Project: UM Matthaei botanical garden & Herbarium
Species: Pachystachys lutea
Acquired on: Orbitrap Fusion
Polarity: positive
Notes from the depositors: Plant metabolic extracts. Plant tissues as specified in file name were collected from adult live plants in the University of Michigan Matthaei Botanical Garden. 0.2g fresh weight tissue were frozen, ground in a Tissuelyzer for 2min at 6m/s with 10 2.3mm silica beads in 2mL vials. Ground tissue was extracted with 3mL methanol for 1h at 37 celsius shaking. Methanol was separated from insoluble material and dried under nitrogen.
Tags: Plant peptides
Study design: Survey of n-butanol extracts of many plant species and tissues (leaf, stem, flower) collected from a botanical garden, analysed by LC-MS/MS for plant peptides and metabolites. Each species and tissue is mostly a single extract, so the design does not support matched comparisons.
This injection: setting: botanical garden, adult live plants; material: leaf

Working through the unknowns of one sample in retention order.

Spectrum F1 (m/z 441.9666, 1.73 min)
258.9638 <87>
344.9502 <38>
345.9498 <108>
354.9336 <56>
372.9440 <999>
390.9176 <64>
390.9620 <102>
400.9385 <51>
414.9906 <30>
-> Likely inorganic or metal-containing ion. (p = 0.80)

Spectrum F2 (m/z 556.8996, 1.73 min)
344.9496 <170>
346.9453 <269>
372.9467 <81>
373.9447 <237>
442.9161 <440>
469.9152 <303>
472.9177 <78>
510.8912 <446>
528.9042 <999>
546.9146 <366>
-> Likely inorganic or metal-containing ion. (p = 0.80)

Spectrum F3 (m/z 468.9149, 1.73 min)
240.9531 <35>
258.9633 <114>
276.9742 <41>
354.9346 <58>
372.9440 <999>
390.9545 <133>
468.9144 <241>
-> Likely inorganic or metal-containing ion. (p = 0.80)

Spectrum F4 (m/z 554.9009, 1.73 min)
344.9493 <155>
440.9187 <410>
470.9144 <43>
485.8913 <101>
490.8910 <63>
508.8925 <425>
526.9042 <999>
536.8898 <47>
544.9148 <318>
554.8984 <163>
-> Likely inorganic or metal-containing ion. (p = 0.80)

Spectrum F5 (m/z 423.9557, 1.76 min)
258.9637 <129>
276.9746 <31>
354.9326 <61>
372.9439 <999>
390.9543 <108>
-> Likely inorganic or metal-containing ion. (p = 0.80)

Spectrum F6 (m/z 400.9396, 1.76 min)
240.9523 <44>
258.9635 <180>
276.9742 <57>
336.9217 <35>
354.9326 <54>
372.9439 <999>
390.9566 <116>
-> Likely inorganic or metal-containing ion. (p = 0.80)

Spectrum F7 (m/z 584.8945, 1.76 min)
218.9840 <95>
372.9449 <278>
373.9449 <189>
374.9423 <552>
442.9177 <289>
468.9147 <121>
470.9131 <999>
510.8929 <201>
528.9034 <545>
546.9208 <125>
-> Likely inorganic or metal-containing ion. (p = 0.80)

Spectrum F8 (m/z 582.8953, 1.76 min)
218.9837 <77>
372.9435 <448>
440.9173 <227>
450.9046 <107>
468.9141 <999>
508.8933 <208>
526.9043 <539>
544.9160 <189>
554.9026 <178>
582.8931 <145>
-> Likely inorganic or metal-containing ion. (p = 0.80)

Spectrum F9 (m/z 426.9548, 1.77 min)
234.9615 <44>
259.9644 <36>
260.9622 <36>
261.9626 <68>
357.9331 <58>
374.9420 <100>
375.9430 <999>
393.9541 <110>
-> Likely inorganic or metal-containing ion. (p = 0.80)

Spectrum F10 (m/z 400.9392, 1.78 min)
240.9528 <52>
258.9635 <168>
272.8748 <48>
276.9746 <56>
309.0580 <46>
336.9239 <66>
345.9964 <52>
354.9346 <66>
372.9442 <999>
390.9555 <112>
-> Likely inorganic or metal-containing ion. (p = 0.80)

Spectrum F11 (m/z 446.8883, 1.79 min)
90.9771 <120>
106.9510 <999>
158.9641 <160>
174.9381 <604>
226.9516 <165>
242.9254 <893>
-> Likely inorganic or metal-containing ion. (p = 0.80)

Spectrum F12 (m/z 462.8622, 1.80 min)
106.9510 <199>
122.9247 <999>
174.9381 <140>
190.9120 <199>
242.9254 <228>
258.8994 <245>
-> Likely inorganic or metal-containing ion. (p = 0.80)

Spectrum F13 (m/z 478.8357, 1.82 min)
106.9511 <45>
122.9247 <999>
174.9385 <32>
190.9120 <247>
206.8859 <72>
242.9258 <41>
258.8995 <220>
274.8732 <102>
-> Likely inorganic or metal-containing ion. (p = 0.80)

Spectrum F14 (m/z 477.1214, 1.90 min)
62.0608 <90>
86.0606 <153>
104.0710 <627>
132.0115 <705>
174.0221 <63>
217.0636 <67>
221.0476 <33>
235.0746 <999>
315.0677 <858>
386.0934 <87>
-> Mass differences fit C6H10O5 to 315.0677. Fragments with one fitting formula: 104.0710 C4H10NO2+, 86.0606 C4H8NO+.

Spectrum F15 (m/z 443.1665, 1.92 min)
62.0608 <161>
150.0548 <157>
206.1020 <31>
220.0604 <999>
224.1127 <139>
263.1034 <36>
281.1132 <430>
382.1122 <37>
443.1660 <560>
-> Best ion formula, uncertain: C19H27N2O10+. Another ion of the same compound would help confirm this. (p = 0.59).
Peak assignments: 62.0608 = C2H8NO+; 150.0548 = C8H8NO2+; 220.0604 = C11H10NO4+; 224.1127 = C8H18NO6+; 281.1132 = C13H17N2O5+; 443.1660 = precursor

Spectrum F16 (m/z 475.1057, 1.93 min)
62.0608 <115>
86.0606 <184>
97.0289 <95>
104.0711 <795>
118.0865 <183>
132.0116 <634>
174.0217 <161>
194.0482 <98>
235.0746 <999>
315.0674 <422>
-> Fragments with one fitting formula: 118.0865 C5H12NO2+, 104.0711 C4H10NO2+, 97.0289 C5H5O2+, 86.0606 C4H8NO+, 62.0608 C2H8NO+.

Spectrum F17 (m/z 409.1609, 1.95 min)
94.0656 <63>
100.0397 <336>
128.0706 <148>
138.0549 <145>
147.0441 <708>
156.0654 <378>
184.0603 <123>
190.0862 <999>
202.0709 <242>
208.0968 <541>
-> Formula candidates: C19H25N2O8+, score 0.71. If right, neutral C19H24N2O8, [M+H]+. Assuming C19H25N2O8+: assigned ions: 208.0968 C11H14NO3+, 202.0709 C8H12NO5+, 190.0862 C11H12NO2+, 184.0603 C8H10NO4+, 156.0654 C7H10NO3+, 147.0441 C9H7O2+, 138.0549 C7H8NO2+, 128.0706 C6H10NO2+, 100.0397 C4H6NO2+, 94.0656 C6H8N+.

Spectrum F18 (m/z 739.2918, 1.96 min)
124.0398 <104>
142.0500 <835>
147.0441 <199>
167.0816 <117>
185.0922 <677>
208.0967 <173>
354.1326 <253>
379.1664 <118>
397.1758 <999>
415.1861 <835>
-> Formula candidates: C34H47N2O16+, score 0.40. Mass differences fit C12H20O10 to 415.1861. Fragments with one fitting formula: 167.0816 C8H11N2O2+, 142.0500 C6H8NO3+, 124.0398 C6H6NO2+.

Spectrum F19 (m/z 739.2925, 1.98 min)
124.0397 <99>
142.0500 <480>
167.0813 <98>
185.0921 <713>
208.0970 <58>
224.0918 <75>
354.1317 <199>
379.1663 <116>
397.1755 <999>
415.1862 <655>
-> Formula candidates: C34H47N2O16+, score 0.53. Assuming C34H47N2O16+: assigned ions: 415.1862 C22H27N2O6+, 397.1755 C22H25N2O5+, 379.1663 C22H23N2O4+, 224.0918 C11H14NO4+, 208.0970 C11H14NO3+, 185.0921 C8H13N2O3+, 167.0813 C8H11N2O2+, 142.0500 C6H8NO3+, 124.0397 C6H6NO2+. Mass differences fit C12H20O10 to 415.1862.

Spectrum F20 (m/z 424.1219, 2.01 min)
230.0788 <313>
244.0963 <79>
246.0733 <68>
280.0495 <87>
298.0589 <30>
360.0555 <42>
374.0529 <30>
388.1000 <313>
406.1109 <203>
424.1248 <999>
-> Mass differences fit H2O to 406.1109, 2 H2O to 388.1000.

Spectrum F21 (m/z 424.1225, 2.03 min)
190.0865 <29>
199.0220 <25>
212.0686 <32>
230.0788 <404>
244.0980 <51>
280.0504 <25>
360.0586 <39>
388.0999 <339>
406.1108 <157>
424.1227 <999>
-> C17H23NNaO10+; most likely C17H23NO10 as [M+Na]+. No structure assigned. (p = 0.87).
Peak assignments: 190.0865 = C11H12NO2+; 199.0220 = C6H8NaO6+; 212.0686 = C11H11NNaO2+; 230.0788 = C11H13NNaO3+; 244.0980 = C14H14NO3+; 406.1108 = C17H21NNaO9+; 424.1227 = precursor

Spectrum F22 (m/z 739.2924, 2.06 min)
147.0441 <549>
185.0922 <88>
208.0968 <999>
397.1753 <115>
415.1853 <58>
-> Formula candidates: C34H47N2O16+, score 0.53. Assuming C34H47N2O16+: peaks explained: 415.1853 C22H27N2O6+, 397.1753 C22H25N2O5+, 208.0968 C11H14NO3+, 185.0922 C8H13N2O3+, 147.0441 C9H7O2+.

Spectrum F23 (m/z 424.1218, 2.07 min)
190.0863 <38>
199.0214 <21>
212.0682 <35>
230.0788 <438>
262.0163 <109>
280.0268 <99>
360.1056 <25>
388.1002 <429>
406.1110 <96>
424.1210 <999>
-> C17H23NNaO10+; most likely C17H23NO10 as [M+Na]+. No structure assigned. (p = 0.87).
Peak assignments: 190.0863 = C11H12NO2+; 199.0214 = C6H8NaO6+; 212.0682 = C11H11NNaO2+; 230.0788 = C11H13NNaO3+; 262.0163 = C6H9NNaO9+; 280.0268 = C6H11NNaO10+; 360.1056 = C16H19NNaO7+; 406.1110 = C17H21NNaO9+; 424.1210 = precursor

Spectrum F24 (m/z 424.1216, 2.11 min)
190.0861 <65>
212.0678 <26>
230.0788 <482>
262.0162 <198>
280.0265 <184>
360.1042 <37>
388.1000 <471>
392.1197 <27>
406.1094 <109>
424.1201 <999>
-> C17H23NNaO10+; most likely C17H23NO10 as [M+Na]+. No structure assigned. (p = 0.87).
Peak assignments: 190.0861 = C11H12NO2+; 212.0678 = C11H11NNaO2+; 230.0788 = C11H13NNaO3+; 262.0162 = C6H9NNaO9+; 424.1201 = precursor

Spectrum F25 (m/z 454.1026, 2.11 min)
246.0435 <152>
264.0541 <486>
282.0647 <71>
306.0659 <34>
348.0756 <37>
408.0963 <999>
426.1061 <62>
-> Likely metal adduct ion. (p = 0.58)

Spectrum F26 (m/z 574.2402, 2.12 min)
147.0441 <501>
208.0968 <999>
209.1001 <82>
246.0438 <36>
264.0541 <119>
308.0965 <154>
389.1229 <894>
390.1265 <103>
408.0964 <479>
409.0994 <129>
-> Best ion formula, uncertain: C28H36N3O10+. Another ion of the same compound would help confirm this. (p = 0.52).
Peak assignments: 147.0441 = C9H7O2+; 208.0968 = C11H14NO3+; 264.0541 = C15H8N2O3+•; 389.1229 = C20H21O8+

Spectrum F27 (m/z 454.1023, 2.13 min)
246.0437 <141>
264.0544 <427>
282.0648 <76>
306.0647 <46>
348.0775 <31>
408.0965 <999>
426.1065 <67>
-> Likely metal adduct ion. (p = 0.58)

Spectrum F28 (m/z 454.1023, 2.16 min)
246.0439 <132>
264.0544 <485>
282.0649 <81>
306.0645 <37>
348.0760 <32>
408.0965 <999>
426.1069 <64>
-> Likely metal adduct ion. (p = 0.58)

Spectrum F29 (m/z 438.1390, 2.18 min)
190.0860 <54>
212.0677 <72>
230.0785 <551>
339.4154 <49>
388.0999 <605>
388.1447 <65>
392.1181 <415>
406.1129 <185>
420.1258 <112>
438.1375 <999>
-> Formula candidates: C20H23F2N3O4P+, score 0.09. Mass differences fit CH4O to 406.1129.

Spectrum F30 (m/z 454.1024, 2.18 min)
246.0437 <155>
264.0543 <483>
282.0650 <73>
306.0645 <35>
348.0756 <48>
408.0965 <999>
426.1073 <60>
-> Likely metal adduct ion. (p = 0.58)

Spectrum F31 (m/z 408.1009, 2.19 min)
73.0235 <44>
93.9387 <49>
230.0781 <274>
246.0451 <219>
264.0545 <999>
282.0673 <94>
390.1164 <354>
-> Best ion formula, uncertain: C19H19O10+. What was isolated is the M+1 isotope of that ion.

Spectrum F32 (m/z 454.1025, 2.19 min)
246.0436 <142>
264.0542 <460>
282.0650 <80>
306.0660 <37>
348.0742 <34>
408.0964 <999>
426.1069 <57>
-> Likely metal adduct ion. (p = 0.58)

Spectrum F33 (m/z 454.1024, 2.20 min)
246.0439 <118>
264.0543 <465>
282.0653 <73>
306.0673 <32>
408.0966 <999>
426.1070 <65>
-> Likely metal adduct ion. (p = 0.58)

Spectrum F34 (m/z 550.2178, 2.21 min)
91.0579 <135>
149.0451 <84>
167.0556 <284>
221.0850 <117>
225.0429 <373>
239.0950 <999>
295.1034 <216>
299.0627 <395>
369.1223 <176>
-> Likely siloxane background ion. (p = 0.95)
